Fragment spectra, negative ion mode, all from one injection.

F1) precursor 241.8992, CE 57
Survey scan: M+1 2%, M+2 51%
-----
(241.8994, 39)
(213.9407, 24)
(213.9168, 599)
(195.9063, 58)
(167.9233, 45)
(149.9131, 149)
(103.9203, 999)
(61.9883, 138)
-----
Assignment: Reads as inorganic or metal-containing ion. RT = 3.2 min

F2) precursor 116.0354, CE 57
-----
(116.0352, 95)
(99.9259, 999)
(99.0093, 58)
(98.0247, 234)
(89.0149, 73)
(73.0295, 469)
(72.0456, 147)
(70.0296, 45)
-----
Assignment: Composition C4H6NO3-; not identified further. The spectrum may be mixed. RT = 3.2 min

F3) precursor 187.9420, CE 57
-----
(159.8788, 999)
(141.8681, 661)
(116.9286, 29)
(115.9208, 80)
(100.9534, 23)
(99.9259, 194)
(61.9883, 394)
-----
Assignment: Reads as inorganic or metal-containing ion. The spectrum may be mixed. RT = 3.2 min

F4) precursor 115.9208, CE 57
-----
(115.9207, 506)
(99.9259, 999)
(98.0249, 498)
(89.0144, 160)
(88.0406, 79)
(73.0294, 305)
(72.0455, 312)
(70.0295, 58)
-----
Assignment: No confident formula. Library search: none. The spectrum may be mixed. RT = 3.2 min

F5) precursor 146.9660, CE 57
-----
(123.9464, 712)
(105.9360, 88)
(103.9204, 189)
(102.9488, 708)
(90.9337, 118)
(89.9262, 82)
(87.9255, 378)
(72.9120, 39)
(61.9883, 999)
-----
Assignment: Reads as inorganic or metal-containing ion. The spectrum may be mixed. RT = 3.2 min

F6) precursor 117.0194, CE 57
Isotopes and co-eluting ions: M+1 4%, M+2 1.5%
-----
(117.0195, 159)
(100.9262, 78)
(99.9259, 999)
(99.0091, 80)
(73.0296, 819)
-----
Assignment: [M-H]- of C4H6O4, probably Succinic acid, O=C(O)CCC(=O)O. RT = 3.2 min

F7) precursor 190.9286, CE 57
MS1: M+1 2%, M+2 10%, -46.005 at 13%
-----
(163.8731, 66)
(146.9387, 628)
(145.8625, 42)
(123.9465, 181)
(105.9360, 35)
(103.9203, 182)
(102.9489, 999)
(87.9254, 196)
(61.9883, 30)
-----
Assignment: Reads as inorganic or metal-containing ion. RT = 3.2 min

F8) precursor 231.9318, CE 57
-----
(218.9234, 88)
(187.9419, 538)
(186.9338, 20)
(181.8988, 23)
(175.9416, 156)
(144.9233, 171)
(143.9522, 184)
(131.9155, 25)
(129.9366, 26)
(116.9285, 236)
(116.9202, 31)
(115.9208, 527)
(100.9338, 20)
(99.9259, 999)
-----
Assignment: Reads as inorganic or metal-containing ion. RT = 3.2 min

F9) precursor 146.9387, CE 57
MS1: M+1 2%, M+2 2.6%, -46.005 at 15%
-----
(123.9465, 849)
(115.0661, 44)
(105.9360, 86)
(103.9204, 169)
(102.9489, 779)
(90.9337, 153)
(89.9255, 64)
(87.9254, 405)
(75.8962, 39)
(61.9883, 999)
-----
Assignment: Reads as inorganic or metal-containing ion. RT = 3.2 min

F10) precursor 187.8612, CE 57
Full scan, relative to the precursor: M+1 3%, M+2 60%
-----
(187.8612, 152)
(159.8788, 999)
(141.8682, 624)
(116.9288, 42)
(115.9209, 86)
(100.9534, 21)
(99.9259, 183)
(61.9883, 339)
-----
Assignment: Reads as inorganic or metal-containing ion. RT = 3.2 min

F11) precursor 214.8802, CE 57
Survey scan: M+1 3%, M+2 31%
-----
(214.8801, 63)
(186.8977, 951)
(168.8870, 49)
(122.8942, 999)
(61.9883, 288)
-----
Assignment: Reads as inorganic or metal-containing ion. RT = 3.2 min

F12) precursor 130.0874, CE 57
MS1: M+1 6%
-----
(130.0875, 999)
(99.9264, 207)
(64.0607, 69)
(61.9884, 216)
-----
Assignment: Composition C6H12NO2-; not identified further. RT = 3.2 min

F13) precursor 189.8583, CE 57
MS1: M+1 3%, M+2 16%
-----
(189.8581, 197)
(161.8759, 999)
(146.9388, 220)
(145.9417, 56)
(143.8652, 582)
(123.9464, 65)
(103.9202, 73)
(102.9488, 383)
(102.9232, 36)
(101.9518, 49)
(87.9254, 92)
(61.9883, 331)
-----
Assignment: Reads as inorganic or metal-containing ion. RT = 3.2 min

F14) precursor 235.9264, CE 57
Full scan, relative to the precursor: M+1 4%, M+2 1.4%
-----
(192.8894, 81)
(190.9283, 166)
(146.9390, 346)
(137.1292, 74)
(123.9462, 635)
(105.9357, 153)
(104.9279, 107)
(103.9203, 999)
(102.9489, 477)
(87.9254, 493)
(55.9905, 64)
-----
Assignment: Reads as inorganic or metal-containing ion. RT = 3.2 min

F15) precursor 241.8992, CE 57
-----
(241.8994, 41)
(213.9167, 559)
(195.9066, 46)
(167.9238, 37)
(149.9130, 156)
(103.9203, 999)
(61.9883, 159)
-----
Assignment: Reads as inorganic or metal-containing ion. RT = 3.2 min

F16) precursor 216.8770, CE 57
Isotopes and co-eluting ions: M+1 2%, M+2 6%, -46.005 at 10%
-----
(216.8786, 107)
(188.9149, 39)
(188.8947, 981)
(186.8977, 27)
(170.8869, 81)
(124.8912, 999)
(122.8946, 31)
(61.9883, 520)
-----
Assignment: Reads as inorganic or metal-containing ion. RT = 3.3 min

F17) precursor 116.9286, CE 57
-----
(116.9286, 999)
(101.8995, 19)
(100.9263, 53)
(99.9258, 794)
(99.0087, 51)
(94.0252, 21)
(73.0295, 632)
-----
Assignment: No confident formula. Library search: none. The spectrum may be mixed. RT = 3.3 min

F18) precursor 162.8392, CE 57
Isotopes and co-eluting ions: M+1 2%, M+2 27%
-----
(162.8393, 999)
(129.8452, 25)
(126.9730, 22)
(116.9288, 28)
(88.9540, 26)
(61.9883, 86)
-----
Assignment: Reads as inorganic or metal-containing ion. RT = 3.3 min

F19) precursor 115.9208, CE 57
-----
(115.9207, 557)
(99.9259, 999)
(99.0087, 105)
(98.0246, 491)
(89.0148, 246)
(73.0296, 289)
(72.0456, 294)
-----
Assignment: No confident formula. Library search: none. The spectrum may be mixed. RT = 3.3 min

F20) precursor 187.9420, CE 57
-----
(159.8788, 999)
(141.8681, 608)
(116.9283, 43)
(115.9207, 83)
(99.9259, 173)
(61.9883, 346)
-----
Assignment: Reads as inorganic or metal-containing ion. The spectrum may be mixed. RT = 3.3 min

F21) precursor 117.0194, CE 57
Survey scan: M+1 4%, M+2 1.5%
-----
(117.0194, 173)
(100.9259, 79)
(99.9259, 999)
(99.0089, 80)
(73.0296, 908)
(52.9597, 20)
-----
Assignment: [M-H]- of C4H6O4, probably Succinic acid, O=C(O)CCC(=O)O. RT = 3.3 min

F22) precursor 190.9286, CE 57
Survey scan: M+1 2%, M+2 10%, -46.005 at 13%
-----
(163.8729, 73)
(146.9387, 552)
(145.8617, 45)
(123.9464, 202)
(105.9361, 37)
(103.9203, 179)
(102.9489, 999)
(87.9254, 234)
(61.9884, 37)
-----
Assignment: Reads as inorganic or metal-containing ion. RT = 3.3 min

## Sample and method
Study organism: Eggerthella lenta
MS platform: Thermo Q Exactive HF hybrid Orbitrap
Sample metadata: material: Bacterial culture supernatant; time: 56; strain: 2243; time point: TP4; chromatography: HILIC; ACQUITY UPLC BEH Amide (150 x 2.1mm,1.7um)
Study: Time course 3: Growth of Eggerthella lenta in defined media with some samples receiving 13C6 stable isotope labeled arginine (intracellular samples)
